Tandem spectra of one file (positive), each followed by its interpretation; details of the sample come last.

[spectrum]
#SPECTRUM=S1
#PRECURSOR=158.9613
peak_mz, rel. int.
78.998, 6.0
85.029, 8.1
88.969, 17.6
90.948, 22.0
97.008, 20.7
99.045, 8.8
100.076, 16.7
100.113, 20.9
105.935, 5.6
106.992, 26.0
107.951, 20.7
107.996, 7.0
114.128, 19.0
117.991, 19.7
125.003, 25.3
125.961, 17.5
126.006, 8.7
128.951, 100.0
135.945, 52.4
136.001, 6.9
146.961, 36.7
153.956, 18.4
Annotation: Likely iron adduct ion: FeC3H5NO3+. (p = 0.97). Observed at 1.1 min.

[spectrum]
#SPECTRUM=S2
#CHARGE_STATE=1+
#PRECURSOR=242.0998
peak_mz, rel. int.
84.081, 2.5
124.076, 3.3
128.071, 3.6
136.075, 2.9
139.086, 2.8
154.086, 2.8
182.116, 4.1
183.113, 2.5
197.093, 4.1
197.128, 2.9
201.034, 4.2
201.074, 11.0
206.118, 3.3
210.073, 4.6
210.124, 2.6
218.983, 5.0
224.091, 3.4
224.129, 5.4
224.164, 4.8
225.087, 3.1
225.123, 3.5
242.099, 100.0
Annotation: Best ion formula, uncertain: C9H17NNaO5+. This ion alone may not settle the call. Observed at 1.1 min.

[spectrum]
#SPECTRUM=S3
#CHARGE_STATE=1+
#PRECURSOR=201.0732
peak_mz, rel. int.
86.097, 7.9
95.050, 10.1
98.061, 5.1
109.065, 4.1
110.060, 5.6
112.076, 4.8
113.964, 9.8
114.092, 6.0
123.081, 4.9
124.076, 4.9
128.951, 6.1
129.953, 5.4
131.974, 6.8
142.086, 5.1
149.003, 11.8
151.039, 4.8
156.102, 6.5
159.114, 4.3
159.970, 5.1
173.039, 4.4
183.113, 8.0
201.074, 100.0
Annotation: By mass alone: 124.076 C7H10NO+, 110.060 C6H8NO+, 98.061 C5H8NO+. No confident formula. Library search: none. Observed at 1.1 min.

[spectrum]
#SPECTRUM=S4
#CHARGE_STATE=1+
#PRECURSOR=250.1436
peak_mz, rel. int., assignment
84.045, 4.1, C4H6NO+ loss of C10H14O2
84.081, 3.1, C5H10N+ loss of C9H10O3
90.092, 3.3, C4H12NO+ loss of C10H8O2
98.060, 2.2, C5H8NO+ loss of C9H12O2
111.044, 15.0, C6H7O2+ loss of C8H13NO
126.055, 10.3, C6H8NO2+ loss of C8H12O
138.055, 6.0, C7H8NO2+ loss of C7H12O
140.070, 4.3, C7H10NO2+ loss of C7H10O
158.081, 2.1, C7H12NO3+ loss of C7H8
168.065, 4.3, C8H10NO3+ loss of C6H10
182.081, 2.5, C9H12NO3+ loss of C5H8
191.082, 2.2, 
200.092, 3.8, 
205.097, 2.7, 
206.118, 2.3, C12H16NO2+ loss of C2H4O
208.955, 3.7, 
218.104, 3.2, 
224.927, 3.6, 
226.923, 7.5, 
232.109, 9.3, C14H16O3+•
232.134, 5.7, C14H18NO2+ loss of H2O
250.144, 100.0, precursor
Annotation: Best ion formula, uncertain: C14H20NO3+. (p = 0.80). Observed at 1.1 min.

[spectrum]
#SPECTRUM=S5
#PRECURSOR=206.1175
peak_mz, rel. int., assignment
88.076, 1.3, C4H10NO+ loss of C8H6O
94.065, 1.4, C6H8N+ loss of C6H8O2
98.060, 1.3, C5H8NO+ loss of C7H8O
99.044, 1.9, C5H7O2+ loss of C7H9N
114.055, 1.8, C5H8NO2+ loss of C7H8
118.087, 9.5, C5H12NO2+ loss of C7H4
119.061, 7.0, 
125.084, 1.7, 
128.070, 1.3, C6H10NO2+ loss of C6H6
136.087, 5.8, 
156.065, 1.5, 
156.102, 1.4, C8H14NO2+ loss of C4H2
160.075, 1.3, C10H10NO+ loss of C2H6O
160.087, 3.8, 
160.111, 2.4, C11H14N+ loss of CH2O2
161.069, 1.7, 
174.113, 3.1, 
178.098, 2.2, C11H14O2+•
188.082, 1.6, 
188.107, 3.2, C12H14NO+ loss of H2O
189.066, 1.7, 
206.117, 100.0, precursor
Annotation: Best ion formula, uncertain: C12H16NO2+. (p = 0.80). Observed at 1.1 min.

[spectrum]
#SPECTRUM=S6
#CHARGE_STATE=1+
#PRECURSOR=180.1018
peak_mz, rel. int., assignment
110.035, 3.9, 
120.081, 4.8, C8H10N+ loss of C2H4O2
121.065, 4.7, C8H9O+ loss of C2H5NO
121.076, 2.2, 
134.060, 2.3, C8H8NO+ loss of C2H6O
134.096, 11.5, C9H12N+ loss of CH2O2
136.075, 2.1, C8H10NO+ loss of C2H4O
137.083, 2.9, 
138.091, 2.1, C8H12NO+ loss of C2H2O
148.075, 9.6, C9H10NO+ loss of CH4O
148.087, 2.1, 
152.071, 3.4, C8H10NO2+ loss of C2H4
152.107, 2.5, C9H14NO+ loss of CO
162.055, 3.3, 
162.091, 48.0, C10H12NO+ loss of H2O
162.128, 4.2, 
180.102, 100.0, precursor
Annotation: Ion C10H14NO2+, likely [M+H]+ of C10H13NO2; structure open. (p = 0.83). Observed at 1.2 min.

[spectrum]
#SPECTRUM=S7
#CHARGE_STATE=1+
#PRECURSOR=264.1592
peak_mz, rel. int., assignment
83.050, 4.5, C5H7O+ loss of C10H15NO2
85.029, 3.3, C4H5O2+ loss of C11H17NO
86.061, 2.3, C4H8NO+ loss of C11H14O2
104.071, 4.1, C4H10NO2+ loss of C11H12O
110.060, 2.8, C6H8NO+ loss of C9H14O2
111.044, 6.8, C6H7O2+ loss of C9H15NO
126.055, 2.5, C6H8NO2+ loss of C9H14O
128.071, 5.4, C6H10NO2+ loss of C9H12O
129.055, 2.9, C6H9O3+ loss of C9H13N
144.066, 1.6, C6H10NO3+ loss of C9H12
202.122, 1.7, C13H16NO+ loss of C2H6O2
204.101, 7.6, C12H14NO2+ loss of C3H8O
214.108, 3.3, 
218.118, 1.9, C13H16NO2+ loss of C2H6O
222.962, 1.8, 
232.107, 23.0, 
246.087, 1.9, 
246.115, 3.4, 
246.131, 2.0, 
246.151, 1.9, 
247.109, 2.7, 
264.160, 100.0, precursor
Annotation: Best ion formula, uncertain: C15H22NO3+. (p = 0.85). Observed at 1.2 min.

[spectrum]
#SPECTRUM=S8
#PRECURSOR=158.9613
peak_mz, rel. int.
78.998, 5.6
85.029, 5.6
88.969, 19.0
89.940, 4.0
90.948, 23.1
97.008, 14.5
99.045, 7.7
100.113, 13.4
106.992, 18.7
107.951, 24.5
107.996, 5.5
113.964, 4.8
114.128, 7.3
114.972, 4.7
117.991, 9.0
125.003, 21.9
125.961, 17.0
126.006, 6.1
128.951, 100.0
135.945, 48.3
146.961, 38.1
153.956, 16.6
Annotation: Likely inorganic or metal-containing ion. (p = 0.80). Observed at 1.2 min.

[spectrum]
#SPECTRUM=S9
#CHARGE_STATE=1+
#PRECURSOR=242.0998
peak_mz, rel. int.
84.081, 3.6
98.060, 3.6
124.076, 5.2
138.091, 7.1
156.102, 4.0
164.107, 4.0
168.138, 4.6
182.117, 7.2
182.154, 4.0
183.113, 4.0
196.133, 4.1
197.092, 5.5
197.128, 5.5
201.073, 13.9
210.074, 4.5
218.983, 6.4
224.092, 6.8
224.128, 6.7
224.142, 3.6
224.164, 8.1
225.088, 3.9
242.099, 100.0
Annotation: Best ion formula, uncertain: C9H17NNaO5+. This ion alone may not settle the call. Observed at 1.2 min.

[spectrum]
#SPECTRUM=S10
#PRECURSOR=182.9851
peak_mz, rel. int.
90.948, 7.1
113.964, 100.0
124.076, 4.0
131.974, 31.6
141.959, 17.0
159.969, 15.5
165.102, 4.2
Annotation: Likely iron adduct ion: FeC5H7N2O2+. This scan alone may not settle the call. (p = 0.84). Observed at 1.2 min.

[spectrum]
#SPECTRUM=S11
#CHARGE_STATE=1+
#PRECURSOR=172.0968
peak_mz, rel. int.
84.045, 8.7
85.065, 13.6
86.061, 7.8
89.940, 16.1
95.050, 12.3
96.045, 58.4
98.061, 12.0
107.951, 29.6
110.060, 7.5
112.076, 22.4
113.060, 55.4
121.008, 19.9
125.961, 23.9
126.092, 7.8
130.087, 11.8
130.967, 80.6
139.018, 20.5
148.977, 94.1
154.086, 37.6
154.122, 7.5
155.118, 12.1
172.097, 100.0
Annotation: Composition C8H14NO3+; not identified further. Observed at 1.2 min.

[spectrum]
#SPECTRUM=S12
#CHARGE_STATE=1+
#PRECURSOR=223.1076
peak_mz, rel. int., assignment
95.050, 3.5, C6H7O+ loss of C5H8N2O2
110.071, 4.1, 
135.081, 4.8, 
149.096, 3.4, 
150.055, 15.8, C8H8NO2+ loss of C3H7NO
161.107, 8.2, 
163.075, 3.8, C10H11O2+ loss of CH4N2O
163.086, 4.4, C9H11N2O+ loss of C2H4O2
163.111, 4.6, 
177.103, 7.1, C10H13N2O+ loss of CH2O2
177.126, 4.4, 
178.086, 5.3, C10H12NO2+ loss of CH3NO
178.971, 8.7, 
179.082, 4.3, C9H11N2O2+ loss of C2H4O
179.118, 4.2, C10H15N2O+ loss of CO2
181.097, 3.4, C9H13N2O2+ loss of C2H2O
191.082, 4.2, C10H11N2O2+ loss of CH4O
205.029, 5.0, 
205.098, 35.4, C11H13N2O2+ loss of H2O
205.121, 3.6, 
206.082, 4.2, C11H12NO3+ loss of NH3
223.108, 100.0, precursor
Annotation: Ion C11H15N2O3+, likely [M+H]+ of C11H14N2O3; structure open. (p = 0.77). Observed at 1.2 min.

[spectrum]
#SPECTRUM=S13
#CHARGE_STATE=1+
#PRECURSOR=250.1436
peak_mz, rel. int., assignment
84.045, 3.3, C4H6NO+ loss of C10H14O2
84.082, 2.8, C5H10N+ loss of C9H10O3
90.092, 2.1, C4H12NO+ loss of C10H8O2
111.045, 10.1, C6H7O2+ loss of C8H13NO
126.055, 9.0, C6H8NO2+ loss of C8H12O
138.055, 5.6, C7H8NO2+ loss of C7H12O
140.071, 3.5, C7H10NO2+ loss of C7H10O
168.065, 4.0, C8H10NO3+ loss of C6H10
176.107, 2.1, C11H14NO+ loss of C3H6O2
182.081, 2.3, C9H12NO3+ loss of C5H8
190.124, 2.2, C12H16NO+ loss of C2H4O2
200.092, 3.8, 
204.102, 3.1, C12H14NO2+ loss of C2H6O
205.097, 2.1, 
208.955, 6.3, 
218.102, 2.7, 
224.927, 6.6, 
226.923, 12.0, 
232.111, 5.5, 
232.134, 5.2, 
233.093, 2.1, 
250.145, 100.0, precursor
Annotation: Best ion formula, uncertain: C14H20NO3+. (p = 0.80). Observed at 1.2 min.

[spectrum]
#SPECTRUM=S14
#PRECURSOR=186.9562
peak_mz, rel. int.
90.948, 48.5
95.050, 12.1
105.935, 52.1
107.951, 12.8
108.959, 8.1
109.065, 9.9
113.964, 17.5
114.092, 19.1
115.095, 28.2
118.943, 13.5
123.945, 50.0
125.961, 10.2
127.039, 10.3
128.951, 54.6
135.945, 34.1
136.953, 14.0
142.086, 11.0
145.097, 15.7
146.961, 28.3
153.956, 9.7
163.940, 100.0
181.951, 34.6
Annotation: Likely inorganic or metal-containing ion. (p = 0.80). Observed at 1.3 min.

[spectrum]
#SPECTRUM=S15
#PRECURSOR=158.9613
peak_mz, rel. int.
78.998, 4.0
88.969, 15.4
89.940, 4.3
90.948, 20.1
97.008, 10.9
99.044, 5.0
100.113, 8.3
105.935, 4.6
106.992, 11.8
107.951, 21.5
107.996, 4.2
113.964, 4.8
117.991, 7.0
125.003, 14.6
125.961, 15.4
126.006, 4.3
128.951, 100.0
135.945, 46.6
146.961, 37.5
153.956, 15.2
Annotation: Likely inorganic or metal-containing ion. (p = 0.80). Observed at 1.3 min.

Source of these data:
Source given for the study: environmental samples
Acquired on: Q Exactive
Study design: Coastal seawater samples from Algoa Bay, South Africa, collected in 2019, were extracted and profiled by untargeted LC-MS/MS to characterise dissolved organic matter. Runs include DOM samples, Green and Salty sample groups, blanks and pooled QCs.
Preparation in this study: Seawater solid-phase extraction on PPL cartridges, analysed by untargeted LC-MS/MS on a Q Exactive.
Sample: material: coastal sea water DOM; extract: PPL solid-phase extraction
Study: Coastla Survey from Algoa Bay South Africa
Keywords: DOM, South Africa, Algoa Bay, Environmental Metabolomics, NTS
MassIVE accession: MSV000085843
